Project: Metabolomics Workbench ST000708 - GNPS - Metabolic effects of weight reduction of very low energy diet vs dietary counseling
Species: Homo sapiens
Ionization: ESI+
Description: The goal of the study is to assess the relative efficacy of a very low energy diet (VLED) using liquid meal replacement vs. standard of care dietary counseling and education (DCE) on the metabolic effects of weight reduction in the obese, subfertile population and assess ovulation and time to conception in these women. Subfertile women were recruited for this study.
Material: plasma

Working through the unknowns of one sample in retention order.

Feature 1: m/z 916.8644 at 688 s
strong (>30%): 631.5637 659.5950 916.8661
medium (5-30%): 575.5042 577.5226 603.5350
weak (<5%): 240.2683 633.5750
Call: Likely formula C59H110O5 ([M+NH4]+, ion C59H114NO5+). (p = 0.87).
Peak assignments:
575.5042 C37H67O4+
603.5350 C39H71O4+
631.5637 C41H75O4+
659.5950 C43H79O4+
916.8661 C59H114NO5+ precursor

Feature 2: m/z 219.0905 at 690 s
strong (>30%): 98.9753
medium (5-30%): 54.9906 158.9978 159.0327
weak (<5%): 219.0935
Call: Likely metal adduct ion. (p = 0.71)

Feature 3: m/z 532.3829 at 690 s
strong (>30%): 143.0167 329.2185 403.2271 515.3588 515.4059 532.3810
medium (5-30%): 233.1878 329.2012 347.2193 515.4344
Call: Tentative composition C28H54NO8+.

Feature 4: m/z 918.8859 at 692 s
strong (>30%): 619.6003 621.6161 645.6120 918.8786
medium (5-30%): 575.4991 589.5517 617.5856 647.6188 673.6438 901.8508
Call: Ion formula C59H116NO5+; adduct and structure open. (p = 0.99).
Peak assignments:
589.5517 C39H73O3+
617.5856 C41H77O3+
619.6003 C41H79O3+
621.6161 C41H81O3+
673.6438 C45H85O3+
901.8508 C59H113O5+
918.8786 C59H116NO5+ precursor

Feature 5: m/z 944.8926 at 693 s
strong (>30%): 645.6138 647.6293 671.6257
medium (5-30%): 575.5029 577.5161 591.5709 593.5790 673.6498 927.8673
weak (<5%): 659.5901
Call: Tentative composition C61H118NO5+. Likely class: Glycerolipids. (p = 0.89).
Peak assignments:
575.5029 C37H67O4+
577.5161 C37H69O4+
591.5709 C39H75O3+
645.6138 C43H81O3+
647.6293 C43H83O3+
673.6498 C45H85O3+
927.8673 C61H115O5+

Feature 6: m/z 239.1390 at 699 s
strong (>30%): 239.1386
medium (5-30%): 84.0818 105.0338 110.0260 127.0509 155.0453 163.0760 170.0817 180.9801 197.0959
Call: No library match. Formula: undetermined. Low-mass fragments fit 170.0817 C8H12NO3+.

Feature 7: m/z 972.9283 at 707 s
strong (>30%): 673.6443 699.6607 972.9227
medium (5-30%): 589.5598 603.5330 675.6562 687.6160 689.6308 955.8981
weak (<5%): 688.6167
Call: Tentative composition C63H122NO5+. Another ion of the same compound would help confirm this. (p = 0.60).
Peak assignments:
603.5330 C39H71O4+
673.6443 C45H85O3+
699.6607 C47H87O3+
955.8981 C63H119O5+
972.9227 C63H122NO5+ precursor

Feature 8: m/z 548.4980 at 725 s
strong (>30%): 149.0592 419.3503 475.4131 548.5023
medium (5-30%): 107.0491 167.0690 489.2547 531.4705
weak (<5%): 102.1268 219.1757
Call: Likely Irganox 1076, CCCCCCCCCCCCCCCCCCOC(=O)CCc1cc(C(C)(C)C)c(O)c(C(C)(C)C)c1 or a close isomer (C35H62O3, [M+NH4]+). (p = 0.87).
Peak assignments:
107.0491 C7H7O+
149.0592 C9H9O2+
167.0690 C9H11O3+
419.3503 C27H47O3+
475.4131 C31H55O3+
548.5023 C35H66NO3+ precursor
Possible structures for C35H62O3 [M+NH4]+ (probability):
Irganox 1076, CCCCCCCCCCCCCCCCCCOC(=O)CCc1cc(C(C)(C)C)c(O)c(C(C)(C)C)c1 39%
octadecyl 3-(2,3-ditert-butyl-4-hydroxyphenyl)propanoate, CCCCCCCCCCCCCCCCCCOC(=O)CCc1ccc(O)c(C(C)(C)C)c1C(C)(C)C 3%
other 58%

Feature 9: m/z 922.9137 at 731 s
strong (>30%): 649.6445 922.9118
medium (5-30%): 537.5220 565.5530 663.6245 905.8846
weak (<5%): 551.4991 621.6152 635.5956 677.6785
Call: Tentative composition C59H120NO5+.
Peak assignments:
537.5220 C35H69O3+
565.5530 C37H73O3+
621.6152 C41H81O3+
649.6445 C43H85O3+
677.6785 C45H89O3+
905.8846 C59H117O5+
922.9118 C59H120NO5+ precursor

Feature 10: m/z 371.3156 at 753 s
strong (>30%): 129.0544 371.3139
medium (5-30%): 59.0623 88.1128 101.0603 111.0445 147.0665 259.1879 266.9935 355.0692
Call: Likely formula C22H42O4 ([M+H]+, ion C22H43O4+).

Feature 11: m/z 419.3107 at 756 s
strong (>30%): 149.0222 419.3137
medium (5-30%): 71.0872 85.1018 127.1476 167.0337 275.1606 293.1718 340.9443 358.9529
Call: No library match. Formula: undetermined. Low-mass fragments fit 127.1476 C9H19+, 85.1018 C6H13+.

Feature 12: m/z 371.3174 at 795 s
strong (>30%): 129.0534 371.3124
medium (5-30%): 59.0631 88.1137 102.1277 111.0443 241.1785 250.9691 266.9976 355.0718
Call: Likely formula C22H42O4 ([M+H]+, ion C22H43O4+).

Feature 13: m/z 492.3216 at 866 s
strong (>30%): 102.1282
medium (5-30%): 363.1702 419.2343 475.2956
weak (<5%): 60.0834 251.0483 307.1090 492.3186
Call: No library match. Ranked ion formulas (unconfirmed): C28H47NO4P+ (94% of fragment height); C30H42N3O3+ (86% of fragment height). Under C28H47NO4P+: fragments: 475.2956 C28H44O4P+, 419.2343 C24H36O4P+, 363.1702 C20H28O4P+. Mass differences fit NH3 to 475.2956.

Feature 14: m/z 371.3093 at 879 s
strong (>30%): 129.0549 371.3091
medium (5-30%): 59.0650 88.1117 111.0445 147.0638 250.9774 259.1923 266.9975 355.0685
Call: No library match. Formula: undetermined. Low-mass fragments fit 129.0549 C6H9O3+, 111.0445 C6H7O2+, 88.1117 C5H14N+.

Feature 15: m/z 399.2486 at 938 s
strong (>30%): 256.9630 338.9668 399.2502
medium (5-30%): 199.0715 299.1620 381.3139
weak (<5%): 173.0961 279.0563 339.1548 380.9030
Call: Tentative composition C18H40O7P+. Much of the strong signal is not assigned to this ion.

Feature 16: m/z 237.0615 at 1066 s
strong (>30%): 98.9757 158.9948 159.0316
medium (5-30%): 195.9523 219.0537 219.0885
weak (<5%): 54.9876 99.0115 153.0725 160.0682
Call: Likely metal adduct ion. (p = 0.56)

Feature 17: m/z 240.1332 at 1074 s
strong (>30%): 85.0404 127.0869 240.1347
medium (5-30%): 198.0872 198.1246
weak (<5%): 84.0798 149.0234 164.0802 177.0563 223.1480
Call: Tentative composition C11H18N3O3+. (p = 0.59).
Peak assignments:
84.0798 C5H10N+
85.0404 C3H5N2O+
127.0869 C6H11N2O+
198.0872 C8H12N3O3+
240.1347 C11H18N3O3+ precursor

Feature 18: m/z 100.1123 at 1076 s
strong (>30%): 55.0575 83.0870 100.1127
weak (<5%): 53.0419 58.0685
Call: Ion formula C6H14N+; adduct and structure open.

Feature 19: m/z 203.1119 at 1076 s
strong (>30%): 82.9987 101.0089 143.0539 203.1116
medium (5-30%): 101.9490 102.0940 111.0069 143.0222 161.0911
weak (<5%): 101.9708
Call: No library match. Formula: undetermined. Low-mass fragments fit 161.0911 C6H13N2O3+.

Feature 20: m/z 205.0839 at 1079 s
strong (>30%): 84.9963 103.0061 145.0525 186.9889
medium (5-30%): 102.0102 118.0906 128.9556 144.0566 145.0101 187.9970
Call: Likely calcium adduct ion: CaC6H17N2O3+. (p = 0.74)

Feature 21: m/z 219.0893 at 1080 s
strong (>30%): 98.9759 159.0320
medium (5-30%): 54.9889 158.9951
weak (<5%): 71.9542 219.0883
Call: Likely metal adduct ion. (p = 0.71)

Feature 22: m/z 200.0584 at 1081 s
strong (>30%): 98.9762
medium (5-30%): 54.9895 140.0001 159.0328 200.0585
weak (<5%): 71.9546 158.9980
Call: Likely calcium adduct ion: CaC7H14NO3+. (p = 0.58)

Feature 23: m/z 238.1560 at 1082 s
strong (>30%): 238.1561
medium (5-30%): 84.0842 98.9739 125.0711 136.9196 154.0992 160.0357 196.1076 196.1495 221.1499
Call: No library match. Formula: undetermined. Low-mass fragments fit 125.0711 C6H9N2O+.

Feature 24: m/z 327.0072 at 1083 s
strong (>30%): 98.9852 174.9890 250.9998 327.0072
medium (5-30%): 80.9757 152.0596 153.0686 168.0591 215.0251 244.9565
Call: Ion formula C9H19Cl3O4P+; adduct and structure open. This scan alone may not settle the call.

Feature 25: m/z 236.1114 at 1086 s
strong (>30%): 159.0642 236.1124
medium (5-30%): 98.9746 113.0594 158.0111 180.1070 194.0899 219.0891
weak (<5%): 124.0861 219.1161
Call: Likely triacetin, CC(=O)OCC(COC(C)=O)OC(C)=O or a close isomer (C9H14O6, [M+NH4]+). (p = 0.79).
Peak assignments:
113.0594 C6H9O2+
159.0642 C7H11O4+
236.1124 C9H18NO6+ precursor
Possible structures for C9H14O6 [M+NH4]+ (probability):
triacetin, CC(=O)OCC(COC(C)=O)OC(C)=O 40%
other 60%

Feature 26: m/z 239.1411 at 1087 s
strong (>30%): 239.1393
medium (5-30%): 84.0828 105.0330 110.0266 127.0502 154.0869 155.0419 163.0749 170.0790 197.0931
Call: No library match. Formula: undetermined.

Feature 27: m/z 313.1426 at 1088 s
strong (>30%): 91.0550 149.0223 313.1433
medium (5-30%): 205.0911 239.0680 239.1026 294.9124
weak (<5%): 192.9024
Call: Ion formula C19H21O4+; adduct and structure open. This scan alone may not settle the call.

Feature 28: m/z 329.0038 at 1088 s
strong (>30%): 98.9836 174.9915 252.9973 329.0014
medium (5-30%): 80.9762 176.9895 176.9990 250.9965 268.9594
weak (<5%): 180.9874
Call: Tentative composition C9H19Cl3O4P+. The selected precursor is its M+2 isotope peak. (p = 0.61)

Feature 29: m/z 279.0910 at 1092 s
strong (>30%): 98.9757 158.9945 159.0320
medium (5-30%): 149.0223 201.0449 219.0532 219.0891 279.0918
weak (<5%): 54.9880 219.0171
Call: Likely metal adduct ion. (p = 0.62)

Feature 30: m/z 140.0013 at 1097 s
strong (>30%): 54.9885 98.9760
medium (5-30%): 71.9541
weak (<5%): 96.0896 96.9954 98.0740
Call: Likely inorganic or metal-containing ion. (p = 0.80)

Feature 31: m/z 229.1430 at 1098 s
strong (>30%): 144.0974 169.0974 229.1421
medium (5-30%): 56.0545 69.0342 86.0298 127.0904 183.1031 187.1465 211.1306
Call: Tentative composition C12H21O4+. Another ion of the same compound would help confirm this.

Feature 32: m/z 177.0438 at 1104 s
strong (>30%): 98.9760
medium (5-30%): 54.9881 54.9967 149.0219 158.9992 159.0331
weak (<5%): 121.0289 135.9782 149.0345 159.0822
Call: Likely metal adduct ion. (p = 0.84)

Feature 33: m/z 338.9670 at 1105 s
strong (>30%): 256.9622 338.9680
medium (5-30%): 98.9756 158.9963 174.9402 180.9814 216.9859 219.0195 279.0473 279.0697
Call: Likely inorganic or metal-containing ion. (p = 0.80)

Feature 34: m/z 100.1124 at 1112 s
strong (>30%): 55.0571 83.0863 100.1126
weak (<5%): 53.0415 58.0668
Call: Ion formula C6H14N+; adduct and structure open.
